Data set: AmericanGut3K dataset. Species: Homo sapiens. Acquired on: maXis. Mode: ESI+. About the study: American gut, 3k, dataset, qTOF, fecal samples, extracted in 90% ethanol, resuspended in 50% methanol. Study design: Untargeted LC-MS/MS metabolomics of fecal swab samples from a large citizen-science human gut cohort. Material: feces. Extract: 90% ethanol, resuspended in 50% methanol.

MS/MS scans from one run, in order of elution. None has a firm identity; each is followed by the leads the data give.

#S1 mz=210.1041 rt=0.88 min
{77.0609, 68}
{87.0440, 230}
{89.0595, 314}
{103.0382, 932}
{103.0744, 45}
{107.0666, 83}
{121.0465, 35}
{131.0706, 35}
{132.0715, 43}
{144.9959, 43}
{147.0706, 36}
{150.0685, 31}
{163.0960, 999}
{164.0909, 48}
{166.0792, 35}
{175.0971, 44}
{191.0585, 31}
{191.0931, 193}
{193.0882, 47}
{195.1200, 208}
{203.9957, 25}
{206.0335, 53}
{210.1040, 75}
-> Not annotated.

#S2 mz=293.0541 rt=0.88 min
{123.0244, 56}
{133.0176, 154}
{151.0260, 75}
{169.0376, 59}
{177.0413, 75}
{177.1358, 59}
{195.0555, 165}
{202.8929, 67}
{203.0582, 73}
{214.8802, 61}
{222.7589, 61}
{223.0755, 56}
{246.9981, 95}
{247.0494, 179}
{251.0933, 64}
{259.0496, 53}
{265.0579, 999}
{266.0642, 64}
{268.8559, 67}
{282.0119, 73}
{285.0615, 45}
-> Likely metal adduct ion. (p = 0.55)

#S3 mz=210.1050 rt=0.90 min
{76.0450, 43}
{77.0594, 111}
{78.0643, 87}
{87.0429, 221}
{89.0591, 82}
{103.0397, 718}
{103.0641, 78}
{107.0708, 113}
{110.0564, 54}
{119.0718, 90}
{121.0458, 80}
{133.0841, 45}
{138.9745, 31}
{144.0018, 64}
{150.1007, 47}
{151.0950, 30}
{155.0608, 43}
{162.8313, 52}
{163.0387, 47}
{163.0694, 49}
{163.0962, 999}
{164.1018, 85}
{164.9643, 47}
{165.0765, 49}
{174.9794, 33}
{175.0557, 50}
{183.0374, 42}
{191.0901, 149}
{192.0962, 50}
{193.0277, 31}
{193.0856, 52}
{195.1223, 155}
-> Not annotated.

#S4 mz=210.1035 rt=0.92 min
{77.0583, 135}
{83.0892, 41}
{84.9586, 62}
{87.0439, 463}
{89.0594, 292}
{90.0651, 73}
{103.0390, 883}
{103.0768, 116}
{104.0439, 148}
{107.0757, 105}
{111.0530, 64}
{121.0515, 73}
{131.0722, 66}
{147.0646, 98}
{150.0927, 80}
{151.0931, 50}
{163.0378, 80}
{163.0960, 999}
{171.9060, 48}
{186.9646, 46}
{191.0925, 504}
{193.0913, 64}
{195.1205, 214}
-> Unassigned.

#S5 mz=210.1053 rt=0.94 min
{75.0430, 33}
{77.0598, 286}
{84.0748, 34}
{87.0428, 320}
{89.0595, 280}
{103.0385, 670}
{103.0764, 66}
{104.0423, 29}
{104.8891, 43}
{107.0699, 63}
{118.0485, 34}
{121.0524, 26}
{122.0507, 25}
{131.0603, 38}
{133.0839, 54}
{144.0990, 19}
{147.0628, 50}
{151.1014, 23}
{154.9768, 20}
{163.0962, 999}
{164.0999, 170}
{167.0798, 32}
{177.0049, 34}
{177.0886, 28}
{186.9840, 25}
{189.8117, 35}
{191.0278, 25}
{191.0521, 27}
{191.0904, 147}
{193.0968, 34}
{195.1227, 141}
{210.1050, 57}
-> Not annotated.

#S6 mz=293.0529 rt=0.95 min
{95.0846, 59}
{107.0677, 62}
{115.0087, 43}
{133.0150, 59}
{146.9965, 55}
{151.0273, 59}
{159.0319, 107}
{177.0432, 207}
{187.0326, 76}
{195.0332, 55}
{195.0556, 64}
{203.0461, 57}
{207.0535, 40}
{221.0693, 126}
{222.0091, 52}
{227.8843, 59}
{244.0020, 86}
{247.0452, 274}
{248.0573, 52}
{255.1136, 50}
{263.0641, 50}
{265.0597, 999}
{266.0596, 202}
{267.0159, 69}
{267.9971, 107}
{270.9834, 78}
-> Likely metal adduct ion. (p = 0.55)

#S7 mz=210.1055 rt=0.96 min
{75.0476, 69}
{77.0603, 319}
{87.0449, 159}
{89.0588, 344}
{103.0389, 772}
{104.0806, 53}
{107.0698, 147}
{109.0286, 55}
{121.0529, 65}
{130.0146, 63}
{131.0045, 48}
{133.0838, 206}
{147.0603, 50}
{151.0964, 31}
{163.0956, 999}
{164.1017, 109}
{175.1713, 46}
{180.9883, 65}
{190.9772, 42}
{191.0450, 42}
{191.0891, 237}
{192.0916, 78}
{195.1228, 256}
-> Small ions: 104.0806 C3H10N3O+.

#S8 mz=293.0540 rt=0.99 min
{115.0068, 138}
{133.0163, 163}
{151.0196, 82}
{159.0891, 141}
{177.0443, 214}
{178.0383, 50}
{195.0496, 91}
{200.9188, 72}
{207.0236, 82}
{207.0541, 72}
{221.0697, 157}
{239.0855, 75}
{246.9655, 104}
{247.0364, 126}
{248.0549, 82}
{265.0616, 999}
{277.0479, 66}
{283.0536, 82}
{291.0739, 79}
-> Likely metal adduct ion. (p = 0.55)

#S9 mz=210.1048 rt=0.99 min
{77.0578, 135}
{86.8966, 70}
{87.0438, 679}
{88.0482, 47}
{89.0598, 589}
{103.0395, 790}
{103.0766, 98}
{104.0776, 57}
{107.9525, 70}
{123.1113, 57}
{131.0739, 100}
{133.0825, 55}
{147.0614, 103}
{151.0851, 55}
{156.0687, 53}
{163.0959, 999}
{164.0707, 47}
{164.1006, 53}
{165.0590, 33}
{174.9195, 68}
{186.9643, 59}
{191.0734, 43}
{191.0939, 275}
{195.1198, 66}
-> Unknown.

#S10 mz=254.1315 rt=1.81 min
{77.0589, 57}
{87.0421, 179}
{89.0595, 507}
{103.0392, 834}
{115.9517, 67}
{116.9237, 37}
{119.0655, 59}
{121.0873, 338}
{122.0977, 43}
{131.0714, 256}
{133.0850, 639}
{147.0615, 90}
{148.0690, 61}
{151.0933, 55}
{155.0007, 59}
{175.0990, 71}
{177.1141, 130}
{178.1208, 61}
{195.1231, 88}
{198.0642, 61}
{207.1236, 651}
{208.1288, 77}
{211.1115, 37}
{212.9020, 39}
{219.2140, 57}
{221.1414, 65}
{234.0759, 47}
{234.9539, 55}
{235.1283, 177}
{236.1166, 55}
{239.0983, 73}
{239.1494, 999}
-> No confident match or formula.

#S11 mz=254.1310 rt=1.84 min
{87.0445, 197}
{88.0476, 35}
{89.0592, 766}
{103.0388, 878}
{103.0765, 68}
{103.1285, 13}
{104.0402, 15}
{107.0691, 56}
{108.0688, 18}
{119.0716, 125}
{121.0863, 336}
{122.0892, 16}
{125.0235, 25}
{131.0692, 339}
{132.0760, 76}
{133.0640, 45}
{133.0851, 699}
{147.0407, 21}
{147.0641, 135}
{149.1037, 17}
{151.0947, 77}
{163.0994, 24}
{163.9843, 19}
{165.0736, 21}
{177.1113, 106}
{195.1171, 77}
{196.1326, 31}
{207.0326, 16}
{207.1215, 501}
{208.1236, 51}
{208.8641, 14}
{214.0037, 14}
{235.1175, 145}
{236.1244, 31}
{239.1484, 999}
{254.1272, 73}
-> Unassigned.

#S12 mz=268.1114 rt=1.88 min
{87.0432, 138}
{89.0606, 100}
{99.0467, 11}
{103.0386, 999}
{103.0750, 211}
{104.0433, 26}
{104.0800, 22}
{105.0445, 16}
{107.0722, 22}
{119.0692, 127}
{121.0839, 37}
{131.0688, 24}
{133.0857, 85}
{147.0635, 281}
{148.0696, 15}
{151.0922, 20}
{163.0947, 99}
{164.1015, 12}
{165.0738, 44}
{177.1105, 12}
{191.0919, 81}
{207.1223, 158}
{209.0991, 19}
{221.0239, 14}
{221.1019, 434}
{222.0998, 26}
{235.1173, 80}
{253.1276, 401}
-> Small ions: 87.0432 C4H7O2+.

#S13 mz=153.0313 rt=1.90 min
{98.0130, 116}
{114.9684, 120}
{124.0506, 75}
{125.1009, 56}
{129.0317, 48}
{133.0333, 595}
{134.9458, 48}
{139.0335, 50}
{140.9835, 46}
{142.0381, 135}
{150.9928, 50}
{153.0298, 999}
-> Tentative composition C6H10KO2+. This ion alone may not settle the call.

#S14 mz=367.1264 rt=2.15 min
{140.0691, 107}
{145.0160, 124}
{163.0274, 77}
{181.0413, 63}
{207.0534, 406} C10H9NO4+•
{209.0472, 54}
{221.1214, 40}
{224.0556, 47} C10H10NO5+ (loss of C10H9N)
{225.0239, 56}
{230.0755, 65}
{231.0468, 93}
{233.0693, 275} C15H9N2O+ (loss of C5H10O4)
{247.0558, 44}
{251.0768, 243} C12H13NO5+•
{252.0894, 58}
{252.9279, 37}
{272.0511, 56}
{275.0834, 82}
{275.1406, 58}
{277.0977, 210} C17H13N2O2+ (loss of C3H6O3)
{281.1432, 54}
{285.0523, 51}
{291.0064, 47}
{303.1167, 51}
{313.0522, 86}
{319.7464, 44}
{320.8620, 61}
{321.1244, 999} C19H17N2O3+ (loss of CH2O2)
{322.1245, 189}
{323.1348, 147}
{339.2235, 40}
{346.8215, 54}
{347.0405, 40}
{348.1810, 61}
-> Tentative composition C20H19N2O5+. This scan alone may not settle the call. (p = 0.89)

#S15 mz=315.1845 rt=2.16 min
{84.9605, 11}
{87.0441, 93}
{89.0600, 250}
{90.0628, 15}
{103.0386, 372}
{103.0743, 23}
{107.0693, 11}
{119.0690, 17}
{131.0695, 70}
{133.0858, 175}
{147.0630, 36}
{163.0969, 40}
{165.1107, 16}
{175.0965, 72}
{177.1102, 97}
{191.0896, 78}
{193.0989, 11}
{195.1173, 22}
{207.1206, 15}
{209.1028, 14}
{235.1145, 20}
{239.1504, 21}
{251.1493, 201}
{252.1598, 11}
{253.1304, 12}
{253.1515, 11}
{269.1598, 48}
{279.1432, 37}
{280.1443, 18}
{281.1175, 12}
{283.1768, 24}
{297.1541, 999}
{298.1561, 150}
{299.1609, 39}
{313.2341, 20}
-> Likely magnesium adduct ion: MgC15H31O3S+. (p = 0.50)

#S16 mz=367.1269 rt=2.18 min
{88.1120, 33}
{115.0752, 40}
{117.0867, 33}
{139.0932, 36}
{145.0157, 90}
{162.9874, 61}
{163.0262, 41}
{175.0095, 43}
{189.0405, 139} C10H7NO3+•
{205.0218, 37}
{207.0517, 179} C10H9NO4+•
{216.0964, 30}
{218.0480, 36}
{221.0064, 41}
{225.0591, 32}
{233.0719, 61} C15H9N2O+ (loss of C5H10O4)
{249.0423, 162}
{250.0458, 72}
{250.9454, 34}
{251.0818, 229} C15H11N2O2+ (loss of C5H8O3)
{263.0570, 78}
{269.1047, 39}
{275.0698, 34}
{277.1012, 173}
{304.0992, 36}
{307.0515, 71}
{310.7394, 33}
{311.0454, 36}
{319.1055, 50} C19H15N2O3+ (loss of CH4O2)
{321.0360, 42}
{321.0831, 65}
{321.1220, 999} C19H17N2O3+ (loss of CH2O2)
{322.1257, 234}
{331.1100, 35}
{343.9455, 42}
{365.0533, 71}
-> Likely formula C20H18N2O5 ([M+H]+, ion C20H19N2O5+). This scan alone may not settle the call. (p = 0.75)
